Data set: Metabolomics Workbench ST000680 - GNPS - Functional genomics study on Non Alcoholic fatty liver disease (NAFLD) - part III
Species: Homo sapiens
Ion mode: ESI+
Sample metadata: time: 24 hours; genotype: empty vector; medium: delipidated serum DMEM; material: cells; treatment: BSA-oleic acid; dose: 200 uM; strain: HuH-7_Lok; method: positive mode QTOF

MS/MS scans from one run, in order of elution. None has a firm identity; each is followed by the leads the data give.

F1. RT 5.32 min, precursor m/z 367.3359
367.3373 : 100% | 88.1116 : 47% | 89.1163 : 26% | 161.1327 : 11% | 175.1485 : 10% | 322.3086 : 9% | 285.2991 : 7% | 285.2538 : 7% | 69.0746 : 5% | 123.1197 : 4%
Small ions: 161.1327 C12H17+, 88.1116 C5H14N+. No formula scored well. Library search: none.

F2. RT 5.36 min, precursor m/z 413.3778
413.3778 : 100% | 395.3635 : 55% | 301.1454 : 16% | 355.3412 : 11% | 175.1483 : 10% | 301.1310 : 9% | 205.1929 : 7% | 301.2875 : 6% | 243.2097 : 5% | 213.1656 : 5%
The ion is C29H49O+.

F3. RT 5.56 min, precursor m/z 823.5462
823.5422 : 100% <C46H80O10P+ precursor> | 638.5219 : 53% | 339.2874 : 41% <C21H39O3+> | 387.2866 : 21% <C25H39O3+> | 637.5170 : 9% | 805.5516 : 3% | 805.5154 : 2% | 651.5386 : 2% | 184.0738 : 2%
The ion is C46H80O10P+. Class: Glycerophospholipids.

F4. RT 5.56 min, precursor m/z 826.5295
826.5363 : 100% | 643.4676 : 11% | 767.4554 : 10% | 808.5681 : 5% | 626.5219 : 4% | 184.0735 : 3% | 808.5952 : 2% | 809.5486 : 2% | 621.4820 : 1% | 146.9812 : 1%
Likely formula C46H78NO8P ([M+Na]+, ion C46H78NNaO8P+).

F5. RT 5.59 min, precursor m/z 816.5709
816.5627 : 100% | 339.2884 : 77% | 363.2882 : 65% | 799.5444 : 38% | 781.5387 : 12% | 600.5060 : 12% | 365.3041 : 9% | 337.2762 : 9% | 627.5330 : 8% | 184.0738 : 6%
Precursor loses NH3 to 799.5444, H2O + NH3 to 781.5387. No formula scored well. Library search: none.

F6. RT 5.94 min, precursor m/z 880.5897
880.5841 : 100% <C45H87NO13P+ precursor> | 603.5345 : 25% <C39H71O4+> | 184.0736 : 12% <C5H15NO4P+> | 556.5314 : 3% <C34H70NO4+> | 863.5621 : 3% <C45H84O13P+ (loss of NH3)> | 538.5139 : 1%
Tentative composition C45H87NO13P+. Class: Glycerophospholipids.

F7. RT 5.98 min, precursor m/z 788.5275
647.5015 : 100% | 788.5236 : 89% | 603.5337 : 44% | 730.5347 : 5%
The ion is C45H75NO8P+.

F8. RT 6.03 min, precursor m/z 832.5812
832.5804 : 100% <C48H83NO8P+ precursor> | 184.0728 : 15% <C5H15NO4P+> | 732.5504 : 11%
Likely formula C48H82NO8P ([M+H]+, ion C48H83NO8P+). Class: Glycerophospholipids.

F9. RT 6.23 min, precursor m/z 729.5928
588.5040 : 100% | 184.0723 : 31% <C5H15NO4P+> | 587.5006 : 9%
Tentatively the lipid SM 36:2;O2 (C41H81N2O6P, [M+H]+).

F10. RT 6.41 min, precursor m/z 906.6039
629.5486 : 100% <C41H73O4+> | 889.5776 : 15% <C47H86O13P+ (loss of NH3)> | 906.6038 : 13% <C47H89NO13P+ precursor> | 341.3041 : 6% <C21H41O3+>
Tentatively the lipid PI 38:3 (C47H85O13P, [M+NH4]+).

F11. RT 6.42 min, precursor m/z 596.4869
596.4888 : 100% <C35H66NO6+ precursor> | 561.4534 : 39% <C35H61O5+ (loss of H2O + NH3)> | 579.4713 : 29% | 309.1712 : 29% <C17H25O5+> | 207.0988 : 25% | 225.1126 : 24% <C12H17O4+> | 579.4461 : 13% | 291.1536 : 7% | 165.0904 : 7% <C10H13O2+> | 533.4567 : 6% <C34H61O4+ (loss of CH5NO2)>
Likely formula C35H62O6 ([M+NH4]+, ion C35H66NO6+). This scan alone may not settle the call.

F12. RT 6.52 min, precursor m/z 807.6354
184.0725 : 100% <C5H15NO4P+> | 624.5005 : 28% <C36H69N2O4P+•> | 748.4879 : 24% | 734.5748 : 13% <C43H79N2O5P+•> | 747.4878 : 9% | 734.5420 : 7% | 607.5544 : 5%
Tentatively the lipid SM 42:5;O2 (C47H87N2O6P, [M+H]+).

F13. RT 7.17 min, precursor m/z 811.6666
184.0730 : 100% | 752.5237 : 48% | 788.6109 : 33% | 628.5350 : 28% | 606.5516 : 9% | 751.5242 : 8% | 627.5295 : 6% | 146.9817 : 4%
Lipid SM 42:3;O2 (C47H91N2O6P, [M+H]+); chains and positions are not fixed.

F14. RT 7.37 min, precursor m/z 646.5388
646.5372 : 100% <C40H72NO5+ precursor> | 629.5126 : 34% <C40H69O5+ (loss of NH3)> | 325.2722 : 33% <C20H37O3+> | 337.2730 : 17% <C21H37O3+> | 611.4951 : 17% | 339.2847 : 13% | 361.2729 : 10% <C23H37O3+> | 299.2549 : 8% | 275.2356 : 8% <C19H31O+> | 287.2374 : 8% <C20H31O+>
Likely formula C40H68O5 ([M+NH4]+, ion C40H72NO5+). Class: Glycerolipids.

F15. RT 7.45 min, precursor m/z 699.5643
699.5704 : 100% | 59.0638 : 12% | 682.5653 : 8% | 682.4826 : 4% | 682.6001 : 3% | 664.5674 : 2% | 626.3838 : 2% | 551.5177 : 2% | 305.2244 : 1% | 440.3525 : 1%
The ion is C43H75N2O5+. Another ion of the same compound would help confirm this.

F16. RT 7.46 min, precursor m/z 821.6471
821.6469 : 100% <C46H91N2NaO6P+ precursor> | 762.5742 : 20% <C43H82NNaO6P+ (loss of C3H9N)> | 638.5826 : 10% | 680.5656 : 9% | 763.6078 : 2% | 681.5839 : 2%
Likely the lipid SM 41:2;O2 (C46H91N2O6P, [M+Na]+).

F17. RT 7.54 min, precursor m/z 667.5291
667.5275 : 100% <C43H71O5+ precursor> | 339.2879 : 20% <C21H39O3+> | 311.2375 : 8% <C22H31O+> | 649.5250 : 5% | 293.2251 : 3% <C22H29+> | 311.2948 : 3% <C20H39O2+> | 385.2755 : 2% <C25H37O3+> | 312.2976 : 2% | 611.4039 : 2% | 269.2284 : 2%
Tentative composition C43H71O5+. Another ion of the same compound would help confirm this.

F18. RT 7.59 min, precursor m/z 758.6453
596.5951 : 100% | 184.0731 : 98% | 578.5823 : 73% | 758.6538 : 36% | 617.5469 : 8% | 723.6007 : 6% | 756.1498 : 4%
Precursor loses C6H10O5 to 596.5951, C6H12O6 to 578.5823. No formula scored well. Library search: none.

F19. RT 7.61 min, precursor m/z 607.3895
607.3891 : 100% <C38H56O4P+ precursor> | 495.2652 : 58% <C30H40O4P+> | 551.3253 : 47% <C34H48O4P+ (loss of C4H8)> | 439.2046 : 19% <C26H32O4P+> | 383.1387 : 9% <C22H24O4P+> | 327.0775 : 4% <C18H16O4P+>
Likely formula C38H55O4P ([M+H]+, ion C38H56O4P+). Class: Organic phosphoric acids and derivatives.
Possible structures for C38H55O4P [M+H]+ (probability): CC(C)(C)c1ccc(OP(=O)(Oc2ccc(C(C)(C)C)cc2C(C)(C)C)Oc2ccc(C(C)(C)C)cc2C(C)(C)C)cc1 (in silico) (16%); (2-tert-butylphenyl) bis(2,4-ditert-butylphenyl) phosphate, CC(C)(C)c1ccc(OP(=O)(Oc2ccccc2C(C)(C)C)Oc2ccc(C(C)(C)C)cc2C(C)(C)C)c(C(C)(C)C)c1 (4%); other (80%)

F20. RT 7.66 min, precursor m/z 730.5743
730.5726 : 100% <C41H81NO7P+ precursor> | 339.2902 : 45% <C21H39O3+> | 392.2910 : 25% <C20H43NO4P+> | 589.5522 : 16% <C39H73O3+> | 311.2580 : 3% <C19H35O3+> | 462.2996 : 3% <C23H45NO6P+> | 712.5624 : 2% <C41H79NO6P+ (loss of H2O)> | 307.2974 : 2% <C21H39O+> | 420.3256 : 2% <C22H47NO4P+>
Tentatively the lipid PE O-36:2 (C41H80NO7P, [M+H]+).

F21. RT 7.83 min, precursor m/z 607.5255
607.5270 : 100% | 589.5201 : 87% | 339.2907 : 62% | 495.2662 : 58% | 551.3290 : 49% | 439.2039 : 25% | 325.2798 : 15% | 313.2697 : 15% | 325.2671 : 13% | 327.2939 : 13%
Likely formula C38H70O5 ([M+H]+, ion C38H71O5+).

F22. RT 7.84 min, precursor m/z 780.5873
780.5857 : 100% <C45H83NO7P+ precursor> | 361.2705 : 22% | 420.3225 : 14% <C22H47NO4P+> | 639.5674 : 8% <C43H75O3+> | 762.5840 : 2% <C45H81NO6P+ (loss of H2O)> | 721.4816 : 2% | 322.3509 : 1% | 484.2852 : 1% | 335.3384 : 1% | 597.4733 : 1%
The ion is C45H83NO7P+. Class: Glycerophospholipids.

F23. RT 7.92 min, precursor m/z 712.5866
712.5854 : 100% <C45H78NO5+ precursor> | 677.5429 : 46% | 695.5583 : 45% <C45H75O5+ (loss of NH3)> | 339.2857 : 23% | 391.3231 : 9% <C28H41N+•> | 413.3046 : 7% <C27H41O3+> | 389.3062 : 6% <C25H41O3+> | 365.3035 : 5% <C23H41O3+> | 439.3383 : 3% | 321.2596 : 2%
The ion is C45H78NO5+. Class: Glycerolipids.

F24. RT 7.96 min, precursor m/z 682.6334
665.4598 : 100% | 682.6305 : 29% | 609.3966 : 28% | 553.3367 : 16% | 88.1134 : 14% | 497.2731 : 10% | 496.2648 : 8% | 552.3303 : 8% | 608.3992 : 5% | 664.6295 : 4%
Tentative composition C42H84NO5+. Some main peaks are unassigned, so the spectrum may be mixed.

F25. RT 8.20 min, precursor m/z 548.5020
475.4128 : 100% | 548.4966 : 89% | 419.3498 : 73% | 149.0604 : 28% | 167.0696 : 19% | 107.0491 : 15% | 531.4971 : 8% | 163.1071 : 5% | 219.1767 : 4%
Ranked ion formulas (unconfirmed): C35H66NO3+ (score 0.79, explains 81%). Top candidate: [M+H]+ of C35H65NO3. Assuming C35H66NO3+: fragments: 475.4128 C31H55O3+, 419.3498 C27H47O3+, 167.0696 C9H11O3+, 149.0604 C9H9O2+, 107.0491 C7H7O+. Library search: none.

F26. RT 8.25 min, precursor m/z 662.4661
341.3041 : 100% <C21H41O3+> | 339.2876 : 58% <C21H39O3+> | 645.5438 : 54% | 627.5308 : 49% | 361.2731 : 21% <C23H37O3+> | 287.2372 : 18% <C20H31O+> | 363.2886 : 11% <C23H39O3+> | 269.2264 : 9% <C20H29+> | 289.2515 : 8% <C20H33O+> | 203.1798 : 6% <C15H23+>
Tentative composition C31H68NO13+. This spectrum alone may not be enough to confirm it.

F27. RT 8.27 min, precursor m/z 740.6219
740.6213 : 100% <C47H82NO5+ precursor> | 723.5891 : 45% <C47H79O5+ (loss of NH3)> | 705.5779 : 37% <C47H77O4+ (loss of H2O + NH3)> | 339.2879 : 16% <C21H39O3+> | 599.4998 : 15% <C39H67O4+> | 658.5455 : 11% | 441.3318 : 9% | 467.3685 : 6% | 367.3079 : 4% | 365.3012 : 3%
Likely formula C47H78O5 ([M+NH4]+, ion C47H82NO5+). Class: Glycerolipids.

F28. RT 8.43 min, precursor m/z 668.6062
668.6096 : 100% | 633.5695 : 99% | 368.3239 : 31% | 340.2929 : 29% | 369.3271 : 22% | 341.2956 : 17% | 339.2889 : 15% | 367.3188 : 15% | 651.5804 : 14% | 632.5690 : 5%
Tentative composition C41H80NO5+. Class: Glycerolipids. The selected precursor is its M+2 isotope peak.

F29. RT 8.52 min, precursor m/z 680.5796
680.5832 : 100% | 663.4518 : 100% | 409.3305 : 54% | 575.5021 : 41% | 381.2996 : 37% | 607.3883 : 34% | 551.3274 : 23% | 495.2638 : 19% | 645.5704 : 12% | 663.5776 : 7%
The ion is C41H78NO6+.

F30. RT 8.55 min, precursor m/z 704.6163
669.5764 : 100% | 687.5892 : 68% <C44H79O5+ (loss of NH3)> | 327.2878 : 13% <C20H39O3+> | 367.3208 : 12% <C23H43O3+> | 184.0745 : 11% <C12H10NO+> | 405.3253 : 8% | 353.3062 : 8% <C22H41O3+> | 339.2889 : 7% <C21H39O3+> | 391.3264 : 5% | 405.3436 : 4%
The ion is C44H82NO5+.

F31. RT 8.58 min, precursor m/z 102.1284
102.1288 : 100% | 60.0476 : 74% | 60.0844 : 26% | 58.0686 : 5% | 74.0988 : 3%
Tentative composition C6H16N+.

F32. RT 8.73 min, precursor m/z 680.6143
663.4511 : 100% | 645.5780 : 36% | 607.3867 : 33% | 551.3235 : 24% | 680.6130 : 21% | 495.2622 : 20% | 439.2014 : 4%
Tentative composition C42H82NO5+. This scan alone may not settle the call. Some main peaks are unassigned, so the spectrum may be mixed.

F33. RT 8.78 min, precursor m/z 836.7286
836.7171 : 100% | 547.4708 : 74% <C35H63O4+> | 801.6940 : 45% <C51H93O6+ (loss of H2O + NH3)> | 575.5002 : 29% <C37H67O4+> | 819.6949 : 27% | 519.4382 : 24% <C33H59O4+> | 549.4819 : 16% | 521.4542 : 14% <C33H61O4+> | 573.4843 : 9% | 603.5314 : 4% <C39H71O4+>
Tentative composition C51H98NO7+.

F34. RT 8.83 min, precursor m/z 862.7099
827.7066 : 100% | 573.4837 : 60% <C35H66NaO4+> | 547.4697 : 40% | 575.5019 : 38% | 545.4547 : 23% <C33H62NaO4+> | 845.7162 : 22% | 601.5164 : 12% <C37H70NaO4+> | 809.6973 : 9% | 603.5333 : 7% | 577.5133 : 5% <C35H70NaO4+>
The ion is C50H97NNaO8+. Another ion of the same compound would help confirm this.
